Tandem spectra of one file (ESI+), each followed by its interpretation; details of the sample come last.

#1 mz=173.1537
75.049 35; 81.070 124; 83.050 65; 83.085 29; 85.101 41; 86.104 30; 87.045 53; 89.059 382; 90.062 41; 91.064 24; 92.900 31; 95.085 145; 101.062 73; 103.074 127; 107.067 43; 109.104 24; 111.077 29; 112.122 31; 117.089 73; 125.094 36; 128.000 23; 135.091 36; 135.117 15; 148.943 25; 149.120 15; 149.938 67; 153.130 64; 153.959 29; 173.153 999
Ion C10H21O2+, likely [M+H]+ of C10H20O2; structure open. This scan alone may not settle the call. (p = 0.88). Retention time: 258 s.
Candidates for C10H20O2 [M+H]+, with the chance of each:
- Capric acid, CCCCCCCCCC(=O)O: 0.30
- Methyl nonanoate, CCCCCCCCC(=O)OC: 0.18
- something else: 0.52

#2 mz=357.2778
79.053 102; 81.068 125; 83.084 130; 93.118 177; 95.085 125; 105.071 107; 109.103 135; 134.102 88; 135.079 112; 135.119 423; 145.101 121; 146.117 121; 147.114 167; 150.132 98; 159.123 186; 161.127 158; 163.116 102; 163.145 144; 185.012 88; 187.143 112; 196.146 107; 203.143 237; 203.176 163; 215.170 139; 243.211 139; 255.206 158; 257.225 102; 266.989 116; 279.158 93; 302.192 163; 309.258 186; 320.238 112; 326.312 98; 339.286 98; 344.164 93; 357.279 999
Assigned ions: 309.258 C23H33+, 243.211 C18H27+, 203.143 C14H19O+. Ion formula probably C24H37O2+. Some main peaks are unassigned, so the spectrum may be mixed. Retention time: 248 s.

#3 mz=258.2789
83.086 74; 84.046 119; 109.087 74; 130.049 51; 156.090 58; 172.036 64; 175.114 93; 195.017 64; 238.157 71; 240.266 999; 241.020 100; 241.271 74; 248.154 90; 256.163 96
Ion formula probably C16H36NO+. This scan alone may not settle the call. Retention time: 266 s.

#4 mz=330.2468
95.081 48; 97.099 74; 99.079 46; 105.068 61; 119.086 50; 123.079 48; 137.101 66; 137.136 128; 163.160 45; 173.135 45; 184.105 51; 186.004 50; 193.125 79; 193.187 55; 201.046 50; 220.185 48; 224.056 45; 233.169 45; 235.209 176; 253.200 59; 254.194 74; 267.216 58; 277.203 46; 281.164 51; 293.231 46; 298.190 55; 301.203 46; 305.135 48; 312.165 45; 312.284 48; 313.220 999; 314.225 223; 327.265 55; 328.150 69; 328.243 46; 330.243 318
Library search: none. Formula candidates: C18H36NO2S+ 0.12. Precursor loses NH3 to 313.220. Retention time: 246 s.

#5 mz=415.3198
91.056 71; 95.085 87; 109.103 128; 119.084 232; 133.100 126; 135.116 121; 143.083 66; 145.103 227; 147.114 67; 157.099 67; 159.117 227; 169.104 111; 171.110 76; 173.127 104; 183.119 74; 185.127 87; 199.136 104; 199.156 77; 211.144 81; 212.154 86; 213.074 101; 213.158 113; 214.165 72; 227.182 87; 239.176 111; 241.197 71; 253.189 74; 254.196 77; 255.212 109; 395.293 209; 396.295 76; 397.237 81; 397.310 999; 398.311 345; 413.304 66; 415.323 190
Assigned ions: 397.310 C27H41O2+, 159.117 C12H15+, 135.116 C10H15+, 133.100 C10H13+. Ion formula C27H43O3+; adduct and structure open. Retention time: 258 s.

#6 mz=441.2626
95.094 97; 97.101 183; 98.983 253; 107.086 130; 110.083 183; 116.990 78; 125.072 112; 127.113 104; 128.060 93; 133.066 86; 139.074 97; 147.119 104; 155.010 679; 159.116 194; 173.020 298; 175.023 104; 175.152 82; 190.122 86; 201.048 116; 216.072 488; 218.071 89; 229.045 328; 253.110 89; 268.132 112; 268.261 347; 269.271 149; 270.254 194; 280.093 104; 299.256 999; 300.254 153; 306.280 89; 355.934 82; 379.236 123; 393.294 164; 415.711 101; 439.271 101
Ion formula probably C20H42O8P+. This scan alone may not settle the call. Retention time: 261 s.

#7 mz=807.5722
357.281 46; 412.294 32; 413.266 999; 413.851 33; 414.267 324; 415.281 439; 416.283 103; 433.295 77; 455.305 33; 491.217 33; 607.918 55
Ion formula C48H80NaO8+; adduct and structure open. This scan alone may not settle the call. (p = 0.95). Retention time: 254 s.
Candidates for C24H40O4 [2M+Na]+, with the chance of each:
- ChenoDeoxyCholic acid, CC(CCC(=O)O)C1CCC2C3C(O)CC4CC(O)CCC4(C)C3CCC12C: 0.10
- Hyodeoxycholic acid, CC(CCC(=O)O)C1CCC2C3CC(O)C4CC(O)CCC4(C)C3CCC12C: 0.07
- CC(CCC(=O)O)C1CCC2C3CCC4CC(O)CCC4(C)C3C(O)CC12C: 0.05
- Isodeoxycholic acid, CC(CCC(=O)O)C1CCC2C3C(O)CC4CCCCC4(C)C3CC(O)C12C: 0.03
- something else: 0.75

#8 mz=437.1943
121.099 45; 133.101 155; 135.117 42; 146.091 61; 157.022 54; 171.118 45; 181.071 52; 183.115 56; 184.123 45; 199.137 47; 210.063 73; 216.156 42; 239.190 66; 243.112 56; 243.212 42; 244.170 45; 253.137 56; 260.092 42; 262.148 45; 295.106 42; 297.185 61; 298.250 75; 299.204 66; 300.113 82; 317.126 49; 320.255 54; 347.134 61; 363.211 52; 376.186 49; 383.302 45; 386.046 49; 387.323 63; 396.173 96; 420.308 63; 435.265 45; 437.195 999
Ion formula probably C24H30NaO6+. This scan alone may not settle the call. Retention time: 241 s.

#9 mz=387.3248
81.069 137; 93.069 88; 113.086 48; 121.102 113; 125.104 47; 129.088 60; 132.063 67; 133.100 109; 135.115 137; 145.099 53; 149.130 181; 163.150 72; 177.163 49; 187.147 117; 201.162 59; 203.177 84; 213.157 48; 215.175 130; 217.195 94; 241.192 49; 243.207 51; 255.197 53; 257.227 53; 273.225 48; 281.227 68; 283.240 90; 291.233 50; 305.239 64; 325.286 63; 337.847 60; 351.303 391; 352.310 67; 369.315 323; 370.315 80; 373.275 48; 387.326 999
Fragment formulas: 369.315 C26H41O+, 351.303 C26H39+, 81.069 C6H9+. Ion formula probably C26H43O2+. (p = 0.85). Retention time: 243 s.
Candidates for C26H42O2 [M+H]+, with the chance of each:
- CC(=O)CCCC(C)C1CCC2C3CC=C4CC(O)CCC4(C)C3CCC12C: 0.16
- CC(CCC1(O)CC1)C1CCC2C3CC=C4CC(O)CCC4(C)C3CCC12C: 0.11
- CCC(=O)CCC(C)C1CCC2C3CC=C4CC(O)CCC4(C)C3CCC12C: 0.08
- something else: 0.65

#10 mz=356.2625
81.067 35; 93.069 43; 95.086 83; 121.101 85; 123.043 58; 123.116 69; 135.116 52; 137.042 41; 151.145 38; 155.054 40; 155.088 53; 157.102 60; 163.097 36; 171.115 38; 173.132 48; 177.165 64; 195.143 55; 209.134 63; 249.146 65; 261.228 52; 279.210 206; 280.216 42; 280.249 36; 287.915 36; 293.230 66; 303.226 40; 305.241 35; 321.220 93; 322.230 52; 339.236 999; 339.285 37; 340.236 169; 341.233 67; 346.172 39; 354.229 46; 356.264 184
Ion formula probably C20H38NO2S+. This scan alone may not settle the call. (p = 0.77). Retention time: 261 s.

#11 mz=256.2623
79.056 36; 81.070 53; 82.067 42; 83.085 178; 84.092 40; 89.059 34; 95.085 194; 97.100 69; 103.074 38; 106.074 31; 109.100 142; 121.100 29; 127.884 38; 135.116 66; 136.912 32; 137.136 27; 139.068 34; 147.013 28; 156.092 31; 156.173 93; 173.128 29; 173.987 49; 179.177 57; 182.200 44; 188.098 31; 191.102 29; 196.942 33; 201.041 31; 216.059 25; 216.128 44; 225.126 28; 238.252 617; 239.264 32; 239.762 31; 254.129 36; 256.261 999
Peaks explained: 238.252 C16H32N+, 135.116 C10H15+, 109.100 C8H13+, 97.100 C7H13+, 95.085 C7H11+, 83.085 C6H11+. Ion C16H34NO+, likely [M+H]+ of C16H33NO; structure open. (p = 0.73). Retention time: 248 s.

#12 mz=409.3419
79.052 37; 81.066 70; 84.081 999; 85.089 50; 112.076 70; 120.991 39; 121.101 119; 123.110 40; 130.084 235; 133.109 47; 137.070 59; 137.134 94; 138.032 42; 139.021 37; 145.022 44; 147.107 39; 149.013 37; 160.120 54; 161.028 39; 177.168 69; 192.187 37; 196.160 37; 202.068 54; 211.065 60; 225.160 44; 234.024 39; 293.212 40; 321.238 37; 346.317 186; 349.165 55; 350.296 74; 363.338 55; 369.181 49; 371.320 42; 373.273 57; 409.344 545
Fragment formulas: 121.101 C9H13+, 112.076 C6H10NO+, 84.081 C5H10N+. Likely the lipid FA 18:2 amide of lysine (C24H44N2O3, [M+H]+). (p = 0.75). Retention time: 265 s.

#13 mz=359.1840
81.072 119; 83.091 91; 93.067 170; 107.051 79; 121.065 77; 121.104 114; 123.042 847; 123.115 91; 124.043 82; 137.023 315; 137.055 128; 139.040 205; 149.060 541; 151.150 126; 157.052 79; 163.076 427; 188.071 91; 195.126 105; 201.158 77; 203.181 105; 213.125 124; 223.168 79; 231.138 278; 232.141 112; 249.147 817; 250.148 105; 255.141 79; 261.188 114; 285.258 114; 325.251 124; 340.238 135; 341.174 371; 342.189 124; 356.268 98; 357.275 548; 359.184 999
Ion formula C21H27O5+; adduct and structure open. Retention time: 262 s.

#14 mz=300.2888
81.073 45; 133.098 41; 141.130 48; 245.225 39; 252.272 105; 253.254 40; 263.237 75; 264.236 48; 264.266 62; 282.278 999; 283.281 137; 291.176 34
Ion C18H38NO2+, likely [M+H]+ of C18H37NO2; structure open. (p = 0.82). Retention time: 265 s.

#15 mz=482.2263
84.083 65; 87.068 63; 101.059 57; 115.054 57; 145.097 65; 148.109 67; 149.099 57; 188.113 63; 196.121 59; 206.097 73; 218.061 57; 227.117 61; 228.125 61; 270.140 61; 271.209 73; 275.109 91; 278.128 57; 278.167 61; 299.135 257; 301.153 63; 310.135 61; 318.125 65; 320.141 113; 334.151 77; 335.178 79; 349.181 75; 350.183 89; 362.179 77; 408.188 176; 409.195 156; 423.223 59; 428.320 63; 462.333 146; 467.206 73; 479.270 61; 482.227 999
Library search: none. Formula: undetermined. Precursor loses C5H8O4 to 350.183. Fragments with one fitting formula: 115.054 C9H7+. Retention time: 243 s.

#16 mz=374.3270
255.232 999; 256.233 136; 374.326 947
Ion formula probably C21H44NO4+. This scan alone may not settle the call. (p = 0.87). Retention time: 267 s.

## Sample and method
Organism: Homo sapiens
MS platform: maXis
Sample metadata: method: reverse phase C18, ESI positive, maXis II; clinical group: healthy; material: feces; extract: methanol-water (1:1)
Project: twin study
